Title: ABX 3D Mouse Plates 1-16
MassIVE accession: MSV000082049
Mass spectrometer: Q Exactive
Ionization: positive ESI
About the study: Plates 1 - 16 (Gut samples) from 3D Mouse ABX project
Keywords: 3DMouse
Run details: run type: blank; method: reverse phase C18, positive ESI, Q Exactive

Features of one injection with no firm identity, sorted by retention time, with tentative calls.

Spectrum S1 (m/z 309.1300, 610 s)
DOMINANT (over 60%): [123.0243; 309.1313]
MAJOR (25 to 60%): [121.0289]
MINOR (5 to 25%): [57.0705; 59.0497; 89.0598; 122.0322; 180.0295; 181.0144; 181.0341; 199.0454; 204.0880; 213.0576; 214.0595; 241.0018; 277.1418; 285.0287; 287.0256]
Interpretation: Reads as calcium adduct ion (CaC14H25N2OS+). Confidence 0.51.

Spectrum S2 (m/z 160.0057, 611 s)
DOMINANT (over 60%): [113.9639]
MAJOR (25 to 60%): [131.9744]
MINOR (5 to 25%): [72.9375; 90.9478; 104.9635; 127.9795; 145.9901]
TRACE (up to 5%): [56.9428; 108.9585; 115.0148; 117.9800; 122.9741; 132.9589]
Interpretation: Likely inorganic or metal-containing ion. Confidence 0.80.

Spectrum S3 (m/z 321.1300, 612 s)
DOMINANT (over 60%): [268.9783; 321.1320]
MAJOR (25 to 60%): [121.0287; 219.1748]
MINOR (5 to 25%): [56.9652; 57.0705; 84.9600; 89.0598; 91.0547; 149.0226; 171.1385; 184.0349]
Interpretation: Small ions: 91.0547 C7H7+, 89.0598 C4H9O2+, 57.0705 C4H9+. Often a marker: 91.0547 (benzyl or tropylium), 89.0598 (polyethylene glycol unit); isomers are possible.

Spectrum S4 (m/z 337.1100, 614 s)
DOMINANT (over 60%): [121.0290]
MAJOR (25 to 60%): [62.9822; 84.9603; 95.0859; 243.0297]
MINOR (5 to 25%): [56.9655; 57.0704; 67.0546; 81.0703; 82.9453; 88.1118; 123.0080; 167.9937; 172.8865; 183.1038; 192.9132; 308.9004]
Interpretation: Small ions: 95.0859 C7H11+, 88.1118 C5H14N+, 81.0703 C6H9+, 67.0546 C5H7+, 57.0704 C4H9+.

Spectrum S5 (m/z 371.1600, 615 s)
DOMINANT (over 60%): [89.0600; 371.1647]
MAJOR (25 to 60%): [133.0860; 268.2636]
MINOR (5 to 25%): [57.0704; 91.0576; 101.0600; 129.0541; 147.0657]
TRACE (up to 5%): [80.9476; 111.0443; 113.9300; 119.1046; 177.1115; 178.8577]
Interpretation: Small ions: 89.0600 C4H9O2+, 57.0704 C4H9+. Often a marker: 89.0600 (polyethylene glycol unit); isomers are possible.

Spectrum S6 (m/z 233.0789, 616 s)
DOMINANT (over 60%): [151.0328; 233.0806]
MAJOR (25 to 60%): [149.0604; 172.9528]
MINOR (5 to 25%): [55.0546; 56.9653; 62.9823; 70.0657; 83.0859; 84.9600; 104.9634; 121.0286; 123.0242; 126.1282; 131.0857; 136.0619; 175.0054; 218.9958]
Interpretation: Small ions: 131.0857 C10H11+, 83.0859 C6H11+, 70.0657 C4H8N+, 55.0546 C4H7+.

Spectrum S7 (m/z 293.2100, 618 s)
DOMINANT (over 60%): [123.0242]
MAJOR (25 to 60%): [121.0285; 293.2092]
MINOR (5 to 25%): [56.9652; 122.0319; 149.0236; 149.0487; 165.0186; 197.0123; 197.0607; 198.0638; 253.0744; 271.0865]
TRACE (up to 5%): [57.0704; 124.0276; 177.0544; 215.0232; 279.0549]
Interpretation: Tentative formulas, best first: C18H29O3+, score 0.17.

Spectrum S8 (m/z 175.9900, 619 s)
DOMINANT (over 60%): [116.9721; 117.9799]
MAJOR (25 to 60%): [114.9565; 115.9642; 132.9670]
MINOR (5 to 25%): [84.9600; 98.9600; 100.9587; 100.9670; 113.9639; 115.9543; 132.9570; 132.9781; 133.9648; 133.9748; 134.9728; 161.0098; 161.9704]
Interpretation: Likely inorganic or metal-containing ion. Confidence 0.80.

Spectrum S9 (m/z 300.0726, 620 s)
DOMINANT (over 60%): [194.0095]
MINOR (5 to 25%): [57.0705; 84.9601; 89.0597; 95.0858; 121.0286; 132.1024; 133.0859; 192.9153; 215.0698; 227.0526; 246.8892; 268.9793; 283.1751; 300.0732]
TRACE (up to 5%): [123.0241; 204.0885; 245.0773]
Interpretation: Best ion formula, uncertain: C13H18NO3S2+. Confidence 0.65.
Annotated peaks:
  300.0732: precursor
  194.0095: C9H8NS2+ (C4H10O3 lost)
  132.1024: C6H14NO2+ (C7H4OS2 lost)
  95.0858: C7H11+
  57.0705: C4H9+
Structure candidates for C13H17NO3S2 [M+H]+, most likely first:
  OCCOCCOCCSc1nc2ccccc2s1 (0.20)
  not listed (0.80)

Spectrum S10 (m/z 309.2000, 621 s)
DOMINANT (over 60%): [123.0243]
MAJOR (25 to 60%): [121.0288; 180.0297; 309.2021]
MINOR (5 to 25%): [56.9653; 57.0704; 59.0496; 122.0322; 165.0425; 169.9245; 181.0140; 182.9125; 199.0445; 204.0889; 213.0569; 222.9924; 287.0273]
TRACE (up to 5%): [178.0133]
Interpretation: Small ions: 59.0496 C3H7O+, 57.0704 C4H9+.

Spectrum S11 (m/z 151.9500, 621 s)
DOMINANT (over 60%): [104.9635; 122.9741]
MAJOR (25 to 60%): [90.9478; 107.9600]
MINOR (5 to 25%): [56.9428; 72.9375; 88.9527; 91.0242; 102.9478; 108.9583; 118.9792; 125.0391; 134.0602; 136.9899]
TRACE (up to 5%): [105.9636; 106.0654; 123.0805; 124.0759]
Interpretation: Likely inorganic or metal-containing ion. Confidence 0.80.

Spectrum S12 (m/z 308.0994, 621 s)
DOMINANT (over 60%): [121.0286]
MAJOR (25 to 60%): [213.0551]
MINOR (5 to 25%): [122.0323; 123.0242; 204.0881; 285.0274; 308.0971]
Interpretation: Unassigned.

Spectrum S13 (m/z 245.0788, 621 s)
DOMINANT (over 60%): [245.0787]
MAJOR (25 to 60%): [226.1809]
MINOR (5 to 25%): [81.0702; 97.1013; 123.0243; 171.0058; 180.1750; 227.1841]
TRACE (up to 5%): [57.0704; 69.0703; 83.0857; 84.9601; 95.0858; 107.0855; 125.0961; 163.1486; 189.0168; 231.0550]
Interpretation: Ion formula C12H14NaO4+; adduct and structure open.

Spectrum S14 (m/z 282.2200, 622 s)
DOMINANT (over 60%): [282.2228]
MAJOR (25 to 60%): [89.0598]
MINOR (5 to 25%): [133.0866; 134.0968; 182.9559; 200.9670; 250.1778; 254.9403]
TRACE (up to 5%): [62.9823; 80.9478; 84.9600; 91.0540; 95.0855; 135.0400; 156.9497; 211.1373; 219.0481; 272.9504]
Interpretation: Small ions: 134.0968 C9H12N+, 95.0855 C7H11+, 91.0540 C7H7+.

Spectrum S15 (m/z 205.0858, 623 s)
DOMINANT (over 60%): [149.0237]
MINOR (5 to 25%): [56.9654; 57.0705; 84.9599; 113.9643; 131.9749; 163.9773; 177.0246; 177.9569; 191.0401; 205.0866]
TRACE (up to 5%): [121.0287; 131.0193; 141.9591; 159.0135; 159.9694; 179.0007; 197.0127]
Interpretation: Likely formula C12H12O3 ([M+H]+, ion C12H13O3+). Confidence 0.74.
Annotated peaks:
  205.0866: precursor
  149.0237: C8H5O3+ (C4H8 lost)
  57.0705: C4H9+ (C8H4O3 lost)

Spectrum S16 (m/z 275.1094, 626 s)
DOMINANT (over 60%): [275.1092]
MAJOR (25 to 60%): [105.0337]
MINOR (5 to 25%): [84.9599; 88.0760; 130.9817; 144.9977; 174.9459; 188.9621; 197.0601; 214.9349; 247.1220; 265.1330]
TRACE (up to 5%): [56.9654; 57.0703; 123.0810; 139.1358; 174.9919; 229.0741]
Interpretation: Small ions: 123.0810 C8H11O+, 57.0703 C4H9+.

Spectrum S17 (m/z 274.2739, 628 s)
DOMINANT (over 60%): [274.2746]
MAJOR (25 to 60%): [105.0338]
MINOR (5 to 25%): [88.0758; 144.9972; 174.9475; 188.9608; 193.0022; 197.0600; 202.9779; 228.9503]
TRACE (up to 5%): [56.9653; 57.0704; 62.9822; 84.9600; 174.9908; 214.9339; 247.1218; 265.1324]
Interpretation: Best ion formula, uncertain: C16H36NO2+.

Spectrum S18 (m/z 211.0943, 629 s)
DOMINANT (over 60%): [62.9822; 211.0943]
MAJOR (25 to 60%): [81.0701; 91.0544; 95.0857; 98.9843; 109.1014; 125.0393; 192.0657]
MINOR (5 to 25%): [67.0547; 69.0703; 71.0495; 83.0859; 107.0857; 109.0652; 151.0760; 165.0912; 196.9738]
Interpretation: Best ion formula, uncertain: C9H16NaO4+. Confidence 0.77.
Annotated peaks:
  211.0943: precursor
  151.0760: C9H11O2+ (H5NaO2 lost)
  109.1014: C8H13+ (CH3NaO4 lost)
  109.0652: C7H9O+ (C2H7NaO3 lost)
  107.0857: C8H11+ (CH5NaO4 lost)
  95.0857: C7H11+ (C2H5NaO4 lost)
  91.0544: C7H7+ (C2H9NaO4 lost)
  83.0859: C6H11+ (C3H5NaO4 lost)
  81.0701: C6H9+ (C3H7NaO4 lost)
  71.0495: C4H7O+ (C5H9NaO3 lost)
  69.0703: C5H9+ (C4H7NaO4 lost)
  67.0547: C5H7+ (C4H9NaO4 lost)
Structure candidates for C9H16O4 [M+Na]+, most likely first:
  Azelaic acid, O=C(O)CCCCCCCC(=O)O (0.25)
  not listed (0.75)

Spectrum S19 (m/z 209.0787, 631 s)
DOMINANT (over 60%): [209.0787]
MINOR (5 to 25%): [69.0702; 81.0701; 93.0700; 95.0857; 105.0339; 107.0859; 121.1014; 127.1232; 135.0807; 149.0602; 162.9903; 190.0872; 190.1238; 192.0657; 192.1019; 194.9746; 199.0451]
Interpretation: Small ions: 107.0859 C8H11+, 95.0857 C7H11+, 93.0700 C7H9+, 81.0701 C6H9+, 69.0702 C5H9+.

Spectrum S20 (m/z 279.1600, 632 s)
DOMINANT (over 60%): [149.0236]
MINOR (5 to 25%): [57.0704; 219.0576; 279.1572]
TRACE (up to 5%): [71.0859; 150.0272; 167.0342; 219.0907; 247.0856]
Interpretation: Tentatively MEHP, CCCCC(CC)COC(=O)c1ccccc1C(=O)O or a related isomer (C16H22O4, [M+H]+). Class: Benzene and substituted derivatives. Confidence 0.64.
Annotated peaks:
  279.1572: precursor
  149.0236: C8H5O3+ (C8H18O lost)
  71.0859: C5H11+
  57.0704: C4H9+
Structure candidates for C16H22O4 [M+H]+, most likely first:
  MEHP, CCCCC(CC)COC(=O)c1ccccc1C(=O)O (0.32)
  Octyl hydrogen phthalate, CCCCCCCCOC(=O)c1ccccc1C(=O)O (0.04)
  not listed (0.64)

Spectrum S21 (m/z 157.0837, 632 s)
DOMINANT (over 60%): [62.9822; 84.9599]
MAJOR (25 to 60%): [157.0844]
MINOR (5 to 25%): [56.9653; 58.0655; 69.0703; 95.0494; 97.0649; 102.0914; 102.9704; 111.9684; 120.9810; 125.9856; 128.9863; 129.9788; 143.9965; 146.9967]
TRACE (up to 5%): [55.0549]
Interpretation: Unassigned.

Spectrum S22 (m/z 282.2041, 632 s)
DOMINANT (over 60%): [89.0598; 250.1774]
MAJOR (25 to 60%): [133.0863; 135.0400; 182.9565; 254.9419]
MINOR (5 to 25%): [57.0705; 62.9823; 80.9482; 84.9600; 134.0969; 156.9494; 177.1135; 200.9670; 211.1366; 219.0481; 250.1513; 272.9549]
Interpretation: Mass differences fit CH4O to 250.1774. Small ions: 89.0598 C4H9O2+, 57.0705 C4H9+. Often a marker: 89.0598 (polyethylene glycol unit); isomers are possible.

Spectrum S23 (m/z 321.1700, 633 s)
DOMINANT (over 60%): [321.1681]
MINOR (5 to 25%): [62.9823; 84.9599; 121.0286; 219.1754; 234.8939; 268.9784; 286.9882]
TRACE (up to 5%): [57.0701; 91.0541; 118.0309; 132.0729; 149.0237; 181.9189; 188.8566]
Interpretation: Small ions: 91.0541 C7H7+, 57.0701 C4H9+. Often a marker: 91.0541 (benzyl or tropylium); isomers are possible.

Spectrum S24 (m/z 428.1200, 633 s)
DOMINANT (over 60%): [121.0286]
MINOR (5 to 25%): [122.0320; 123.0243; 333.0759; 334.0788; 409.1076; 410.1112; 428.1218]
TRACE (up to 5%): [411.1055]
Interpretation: Mass differences fit H2O to 410.1112. Tentative formulas, best first: C17H23N3O8P+, score 0.16.

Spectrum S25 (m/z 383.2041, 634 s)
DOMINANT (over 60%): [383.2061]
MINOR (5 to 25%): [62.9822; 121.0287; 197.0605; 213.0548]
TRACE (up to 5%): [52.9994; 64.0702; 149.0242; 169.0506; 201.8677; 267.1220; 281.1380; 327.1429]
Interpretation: Ion formula C18H32NaO7+; adduct and structure open.
